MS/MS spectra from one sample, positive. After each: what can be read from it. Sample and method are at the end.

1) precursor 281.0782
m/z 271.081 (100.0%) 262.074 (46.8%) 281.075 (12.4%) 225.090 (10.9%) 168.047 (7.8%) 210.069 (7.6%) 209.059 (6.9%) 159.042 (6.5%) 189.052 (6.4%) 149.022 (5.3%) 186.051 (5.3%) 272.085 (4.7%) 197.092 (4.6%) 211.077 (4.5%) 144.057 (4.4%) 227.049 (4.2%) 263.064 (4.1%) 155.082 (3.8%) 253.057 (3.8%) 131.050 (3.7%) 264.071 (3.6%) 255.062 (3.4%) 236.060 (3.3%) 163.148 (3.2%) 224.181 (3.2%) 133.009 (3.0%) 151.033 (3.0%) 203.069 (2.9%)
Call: Ion formula probably C15H14NaO4+. This scan alone may not settle the call. Much of the strong signal is not assigned to this ion. Retention time: 463 s.

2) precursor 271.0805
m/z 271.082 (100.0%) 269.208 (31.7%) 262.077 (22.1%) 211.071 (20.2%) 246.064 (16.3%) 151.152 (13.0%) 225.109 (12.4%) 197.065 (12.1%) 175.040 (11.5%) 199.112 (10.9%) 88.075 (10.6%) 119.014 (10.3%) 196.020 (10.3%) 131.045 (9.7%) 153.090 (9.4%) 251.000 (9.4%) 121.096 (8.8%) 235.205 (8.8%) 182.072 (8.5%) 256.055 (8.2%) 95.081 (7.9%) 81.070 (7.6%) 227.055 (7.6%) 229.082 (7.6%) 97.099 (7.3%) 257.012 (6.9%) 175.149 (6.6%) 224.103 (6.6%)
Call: Small ions: 88.075 C4H10NO+, 81.070 C6H9+. Retention time: 464 s.

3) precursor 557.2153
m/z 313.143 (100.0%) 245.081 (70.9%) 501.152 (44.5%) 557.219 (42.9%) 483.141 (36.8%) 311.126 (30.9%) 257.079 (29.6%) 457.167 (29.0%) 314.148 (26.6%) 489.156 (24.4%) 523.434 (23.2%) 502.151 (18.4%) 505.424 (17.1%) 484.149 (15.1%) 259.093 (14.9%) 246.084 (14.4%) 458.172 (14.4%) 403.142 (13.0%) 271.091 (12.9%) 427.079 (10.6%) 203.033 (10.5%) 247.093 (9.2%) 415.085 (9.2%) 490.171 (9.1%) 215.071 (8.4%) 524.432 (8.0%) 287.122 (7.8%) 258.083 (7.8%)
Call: Mass differences fit C4H8 to 501.152. Retention time: 464 s.

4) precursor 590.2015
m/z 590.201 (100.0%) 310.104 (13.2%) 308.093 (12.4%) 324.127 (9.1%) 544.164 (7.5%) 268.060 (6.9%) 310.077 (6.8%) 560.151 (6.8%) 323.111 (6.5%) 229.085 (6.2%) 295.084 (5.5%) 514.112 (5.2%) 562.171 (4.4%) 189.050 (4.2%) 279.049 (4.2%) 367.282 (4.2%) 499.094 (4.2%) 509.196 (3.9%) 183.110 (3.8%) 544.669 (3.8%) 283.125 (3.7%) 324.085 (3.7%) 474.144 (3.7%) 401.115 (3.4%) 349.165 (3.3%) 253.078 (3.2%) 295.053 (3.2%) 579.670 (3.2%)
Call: Mass differences fit C2H4 to 562.171. Retention time: 465 s.

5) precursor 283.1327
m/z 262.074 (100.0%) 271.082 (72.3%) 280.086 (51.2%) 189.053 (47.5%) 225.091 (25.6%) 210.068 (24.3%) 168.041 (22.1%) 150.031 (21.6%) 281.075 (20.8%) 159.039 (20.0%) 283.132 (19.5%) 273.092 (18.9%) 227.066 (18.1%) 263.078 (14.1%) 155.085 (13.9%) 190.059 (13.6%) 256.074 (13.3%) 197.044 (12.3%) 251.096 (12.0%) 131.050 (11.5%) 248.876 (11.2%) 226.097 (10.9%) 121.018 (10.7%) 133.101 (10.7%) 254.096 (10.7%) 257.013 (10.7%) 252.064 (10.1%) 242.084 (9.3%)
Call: Small ions: 155.085 C12H11+, 133.101 C10H13+. Retention time: 465 s.

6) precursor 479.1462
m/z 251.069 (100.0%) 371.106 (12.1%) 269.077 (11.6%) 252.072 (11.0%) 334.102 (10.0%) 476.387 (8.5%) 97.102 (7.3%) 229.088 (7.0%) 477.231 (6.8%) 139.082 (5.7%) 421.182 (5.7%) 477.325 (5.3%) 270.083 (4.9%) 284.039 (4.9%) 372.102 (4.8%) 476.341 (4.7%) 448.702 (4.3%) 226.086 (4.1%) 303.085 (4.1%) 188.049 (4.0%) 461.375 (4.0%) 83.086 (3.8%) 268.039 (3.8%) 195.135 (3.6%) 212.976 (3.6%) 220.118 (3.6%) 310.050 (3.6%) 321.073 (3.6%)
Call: Ion formula probably C28H24NaO6+. This scan alone may not settle the call. Estimated probability 0.70. Retention time: 468 s.

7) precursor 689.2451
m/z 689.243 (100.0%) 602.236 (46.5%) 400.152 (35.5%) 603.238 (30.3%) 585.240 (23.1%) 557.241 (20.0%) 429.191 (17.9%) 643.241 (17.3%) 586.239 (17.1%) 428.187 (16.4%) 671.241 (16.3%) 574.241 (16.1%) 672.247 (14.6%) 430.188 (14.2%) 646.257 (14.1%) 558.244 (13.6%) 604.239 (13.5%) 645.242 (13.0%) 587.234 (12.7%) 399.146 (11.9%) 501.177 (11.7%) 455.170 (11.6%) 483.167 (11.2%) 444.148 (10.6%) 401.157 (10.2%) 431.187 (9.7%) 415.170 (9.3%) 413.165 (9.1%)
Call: Mass differences fit CH2O2 to 643.241. Retention time: 469 s.

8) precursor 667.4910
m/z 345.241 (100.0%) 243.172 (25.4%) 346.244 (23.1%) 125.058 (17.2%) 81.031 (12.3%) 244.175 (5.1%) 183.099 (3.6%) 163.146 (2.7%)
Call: Peaks explained: 345.241 C20H34NaO3+, 243.172 C15H24NaO+, 125.058 C5H10NaO2+, 81.031 C3H6NaO+. Ion formula probably C40H68NaO6+. Estimated probability 0.57. Retention time: 470 s.

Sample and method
Organism: Citrus sinensis
MS platform: maXis 4G
Preparation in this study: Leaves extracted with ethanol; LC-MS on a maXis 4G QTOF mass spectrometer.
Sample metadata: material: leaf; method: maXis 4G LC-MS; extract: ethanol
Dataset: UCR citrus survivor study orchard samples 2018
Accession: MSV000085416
